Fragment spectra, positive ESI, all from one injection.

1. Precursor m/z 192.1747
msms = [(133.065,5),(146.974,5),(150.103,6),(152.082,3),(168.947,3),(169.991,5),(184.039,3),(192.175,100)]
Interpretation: The ion is C13H22N+. A better scan would help confirm this. Retention time: 8.5 min.

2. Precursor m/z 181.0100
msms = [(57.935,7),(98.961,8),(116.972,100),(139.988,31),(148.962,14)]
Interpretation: Likely inorganic or metal-containing ion. Estimated probability 0.80. Retention time: 8.5 min.

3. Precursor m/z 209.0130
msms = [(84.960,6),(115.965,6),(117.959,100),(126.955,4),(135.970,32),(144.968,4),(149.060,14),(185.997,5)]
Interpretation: Likely inorganic or metal-containing ion. Estimated probability 0.80. Retention time: 8.5 min.

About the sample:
Organism or sample type: Rattus
MS platform: Q Exactive
Preparation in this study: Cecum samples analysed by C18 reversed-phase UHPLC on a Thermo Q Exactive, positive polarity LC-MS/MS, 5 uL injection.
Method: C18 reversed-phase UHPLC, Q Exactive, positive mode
Material: cecum
Title: SEED - Rat Cecum
Tags: SEED, CMI, rat, cecum
MassIVE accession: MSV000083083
